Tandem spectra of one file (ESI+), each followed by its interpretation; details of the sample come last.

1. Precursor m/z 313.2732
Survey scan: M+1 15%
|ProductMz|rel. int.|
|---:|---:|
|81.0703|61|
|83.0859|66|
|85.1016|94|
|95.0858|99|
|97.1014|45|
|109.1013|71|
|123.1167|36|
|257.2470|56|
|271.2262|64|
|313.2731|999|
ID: Likely the lipid MG 16:0 (C19H38O4, [M+H-H2O]+). (p = 0.72). Observed at 12.9 min. Energy setting: 25.
Fragment ions: 81.0703 C6H9+; 83.0859 C6H11+; 85.1016 C6H13+; 95.0858 C7H11+; 97.1014 C7H13+; 109.1013 C8H13+; 123.1167 C9H15+; 257.2470 C16H33O2+ (C3H4O lost); 271.2262 C16H31O3+ (C3H6 lost); 313.2731 C19H37O3+ precursor

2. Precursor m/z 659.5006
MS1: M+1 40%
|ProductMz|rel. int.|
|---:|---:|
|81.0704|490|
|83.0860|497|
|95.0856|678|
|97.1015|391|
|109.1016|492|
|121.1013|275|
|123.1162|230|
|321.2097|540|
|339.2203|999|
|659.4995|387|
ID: Tentative composition C39H72KO5+. This ion alone may not settle the call. (p = 0.88). Observed at 12.8 min. Energy setting: 25.
Fragment ions: 81.0704 C6H9+; 83.0860 C6H11+; 95.0856 C7H11+; 97.1015 C7H13+; 109.1016 C8H13+; 121.1013 C9H13+; 123.1162 C9H15+; 659.4995 C39H72KO5+ precursor

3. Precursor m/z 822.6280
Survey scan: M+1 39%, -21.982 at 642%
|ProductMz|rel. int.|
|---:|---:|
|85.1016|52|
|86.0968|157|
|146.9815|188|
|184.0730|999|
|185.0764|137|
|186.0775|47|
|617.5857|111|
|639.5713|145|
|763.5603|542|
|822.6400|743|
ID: Small ions: 86.0968 C5H12N+, 85.1016 C6H13+. Observed at 12.9 min. Energy setting: 25.

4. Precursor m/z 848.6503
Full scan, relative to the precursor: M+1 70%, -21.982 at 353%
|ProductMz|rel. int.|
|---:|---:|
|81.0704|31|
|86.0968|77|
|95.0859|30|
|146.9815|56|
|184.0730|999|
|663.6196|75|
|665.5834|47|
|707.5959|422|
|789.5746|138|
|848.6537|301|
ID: Ion C50H91NO7P+, likely [M+H]+ of C50H90NO7P; structure open. A better scan would help confirm this. (p = 0.75). Observed at 12.8 min. Energy setting: 25.
Fragment ions: 86.0968 C5H12N+; 184.0730 C5H15NO4P+; 665.5834 C38H82O6P+; 848.6537 C50H91NO7P+ precursor

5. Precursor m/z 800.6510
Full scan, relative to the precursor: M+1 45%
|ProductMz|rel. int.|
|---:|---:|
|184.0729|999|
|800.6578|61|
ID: Likely the lipid PC O-38:2 (C46H90NO7P, [M+H]+). (p = 0.89). Observed at 12.9 min. Energy setting: 25.
Fragment ions: 184.0729 C5H15NO4P+; 800.6578 C46H91NO7P+ precursor

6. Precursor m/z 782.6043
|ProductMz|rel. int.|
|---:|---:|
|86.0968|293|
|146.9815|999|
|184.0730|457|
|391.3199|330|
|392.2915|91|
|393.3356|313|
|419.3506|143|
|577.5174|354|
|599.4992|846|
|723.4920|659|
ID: Tentative composition C45H85NO7P+. The spectrum may be mixed. Observed at 13.0 min. Energy setting: 25.

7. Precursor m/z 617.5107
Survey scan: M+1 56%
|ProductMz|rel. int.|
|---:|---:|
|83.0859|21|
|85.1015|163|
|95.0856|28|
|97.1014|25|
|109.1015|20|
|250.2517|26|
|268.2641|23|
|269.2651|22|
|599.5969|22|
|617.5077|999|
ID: Small ions: 109.1015 C8H13+, 97.1014 C7H13+, 95.0856 C7H11+, 85.1015 C6H13+, 83.0859 C6H11+. Observed at 13.0 min. Energy setting: 25.

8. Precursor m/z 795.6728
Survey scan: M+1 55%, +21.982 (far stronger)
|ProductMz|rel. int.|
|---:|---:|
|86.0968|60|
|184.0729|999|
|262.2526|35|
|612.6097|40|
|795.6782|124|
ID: Tentatively the lipid SM 42:2;O2 (C47H93N2O6P, [M+H-H2O]+). This ion alone may not settle the call. (p = 0.54). Observed at 12.9 min. Energy setting: 25.
Fragment ions: 86.0968 C5H12N+; 184.0729 C5H15NO4P+; 612.6097 C42H78NO+; 795.6782 C47H92N2O5P+ precursor

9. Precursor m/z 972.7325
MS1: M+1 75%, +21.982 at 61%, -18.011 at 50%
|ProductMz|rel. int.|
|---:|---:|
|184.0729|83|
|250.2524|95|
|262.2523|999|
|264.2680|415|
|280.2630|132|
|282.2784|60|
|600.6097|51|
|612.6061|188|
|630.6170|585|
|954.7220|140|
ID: Tentatively the lipid Hex2Cer 42:2;O2 (C54H101NO13, [M+H]+). (p = 0.82). Observed at 12.9 min. Energy setting: 25.
Fragment ions: 250.2524 C17H32N+; 262.2523 C18H32N+; 264.2680 C18H34N+; 280.2630 C18H34NO+; 282.2784 C18H36NO+; 600.6097 C41H78NO+; 630.6170 C42H80NO2+; 954.7220 C54H100NO12+ (H2O lost)

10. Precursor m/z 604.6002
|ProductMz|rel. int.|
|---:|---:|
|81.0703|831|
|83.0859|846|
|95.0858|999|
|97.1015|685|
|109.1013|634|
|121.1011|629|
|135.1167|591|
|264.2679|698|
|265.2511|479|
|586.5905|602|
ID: Neutral losses: H2O to 586.5905. Formula candidates: C40H78NO2+ (score 0.92, explains 71%). Under C40H78NO2+: fragments: 264.2679 C18H34N+, 135.1167 C10H15+, 121.1011 C9H13+, 109.1013 C8H13+, 97.1015 C7H13+, 95.0858 C7H11+, 83.0859 C6H11+, 81.0703 C6H9+. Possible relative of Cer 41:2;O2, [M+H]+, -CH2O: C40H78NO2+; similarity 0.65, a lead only. The spectrum may be mixed. Observed at 12.9 min. Energy setting: 25.

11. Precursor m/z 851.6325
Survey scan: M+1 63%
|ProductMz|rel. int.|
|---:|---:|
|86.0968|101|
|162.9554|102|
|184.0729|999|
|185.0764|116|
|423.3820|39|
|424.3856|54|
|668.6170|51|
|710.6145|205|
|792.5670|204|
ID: Tentative composition C49H89NO8P+. What was isolated is the M+1 isotope of that ion. (p = 0.88). Observed at 13.0 min. Energy setting: 25.

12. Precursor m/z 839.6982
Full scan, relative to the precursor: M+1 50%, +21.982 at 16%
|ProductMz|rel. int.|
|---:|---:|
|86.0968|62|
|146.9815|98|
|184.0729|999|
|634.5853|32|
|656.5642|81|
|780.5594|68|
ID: Ion C49H96N2O6P+, likely [M+H]+ of C49H95N2O6P; structure open. (p = 0.83). Observed at 12.9 min. Energy setting: 25.
Fragment ions: 86.0968 C5H12N+; 184.0729 C5H15NO4P+

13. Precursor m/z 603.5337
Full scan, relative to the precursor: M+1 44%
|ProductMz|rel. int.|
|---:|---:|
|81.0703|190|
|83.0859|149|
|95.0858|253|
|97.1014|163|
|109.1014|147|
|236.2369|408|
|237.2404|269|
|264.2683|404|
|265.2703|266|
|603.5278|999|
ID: Small ions: 109.1014 C8H13+, 97.1014 C7H13+, 95.0858 C7H11+, 83.0859 C6H11+, 81.0703 C6H9+. Observed at 13.0 min. Energy setting: 25.

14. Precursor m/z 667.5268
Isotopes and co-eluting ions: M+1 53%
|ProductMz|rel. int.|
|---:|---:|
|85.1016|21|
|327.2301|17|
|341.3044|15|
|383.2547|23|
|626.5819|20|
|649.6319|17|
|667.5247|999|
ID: Tentative composition C41H72NaO5+. Observed at 12.8 min. Energy setting: 25.
Fragment ions: 85.1016 C6H13+; 327.2301 C20H32NaO2+; 341.3044 C21H41O3+; 383.2547 C23H36NaO3+; 667.5247 C41H72NaO5+ precursor

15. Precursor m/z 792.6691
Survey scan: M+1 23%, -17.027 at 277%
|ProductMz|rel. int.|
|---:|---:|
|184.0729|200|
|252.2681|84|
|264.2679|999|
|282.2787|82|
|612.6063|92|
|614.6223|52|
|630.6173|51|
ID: Tentatively the lipid HexCer 42:2;O2 (C48H91NO8, [M+H-H2O]+). (p = 0.58). Observed at 13.0 min. Energy setting: 25.
Fragment ions: 184.0729 C9H12O4+•; 252.2681 C17H34N+; 264.2679 C18H34N+; 282.2787 C18H36NO+; 614.6223 C42H80NO+; 630.6173 C42H80NO2+

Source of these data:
Organism or sample type: Homo sapiens
Acquired on: ABI Sciex 6600 TripleTOF
Strain: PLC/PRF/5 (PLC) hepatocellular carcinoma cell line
Genotype: circLARP2 knockout
Material: Cultured cells
Sample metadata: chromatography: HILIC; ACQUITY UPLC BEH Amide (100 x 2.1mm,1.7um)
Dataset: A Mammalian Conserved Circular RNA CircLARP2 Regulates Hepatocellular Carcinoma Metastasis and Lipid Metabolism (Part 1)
